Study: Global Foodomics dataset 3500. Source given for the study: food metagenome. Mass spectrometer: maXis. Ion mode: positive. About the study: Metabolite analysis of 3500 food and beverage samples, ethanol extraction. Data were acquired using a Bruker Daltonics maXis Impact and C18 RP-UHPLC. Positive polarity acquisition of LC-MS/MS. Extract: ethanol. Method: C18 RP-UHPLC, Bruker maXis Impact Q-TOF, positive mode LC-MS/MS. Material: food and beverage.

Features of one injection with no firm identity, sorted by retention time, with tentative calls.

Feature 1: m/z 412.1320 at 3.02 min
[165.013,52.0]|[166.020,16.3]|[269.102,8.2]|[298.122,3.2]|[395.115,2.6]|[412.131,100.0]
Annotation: [M+H]+ of C19H20F3N3O2S; a weak lead is CCCCCOc1ccc(NC(=S)NC(=O)c2cccnc2)cc1C(F)(F)F or something close to it. Confidence 0.70.
Ranked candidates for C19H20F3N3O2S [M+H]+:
46% CCCCCOc1ccc(NC(=S)NC(=O)c2cccnc2)cc1C(F)(F)F
54% other

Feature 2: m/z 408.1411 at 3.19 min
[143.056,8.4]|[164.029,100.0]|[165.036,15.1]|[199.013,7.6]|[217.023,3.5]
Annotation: Candidate ion formulas, none certain: C19H26N3O3S2+ (score 0.15, explains 100%); C18H22N3O8+ (score 0.09, explains 100%).

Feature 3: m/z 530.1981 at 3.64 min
[107.048,14.7] C7H7O+|[109.100,12.8] C8H13+|[133.100,11.8] C10H13+|[137.095,78.2] C9H13O+|[143.055,19.8]|[143.082,9.3]|[144.039,77.7]|[147.078,15.3] C8H12NaO+|[161.096,89.2] C11H13O+|[162.097,18.5]|[165.089,100.0] C10H13O2+|[166.093,16.2]|[179.107,16.0] C11H15O2+|[189.088,18.1]|[190.091,8.6]|[197.114,8.8] C9H18NaO3+|[207.099,25.4]|[387.165,10.2]
Annotation: Best ion formula, uncertain: C25H33NNaO10+. This ion alone may not settle the call. Confidence 0.68.
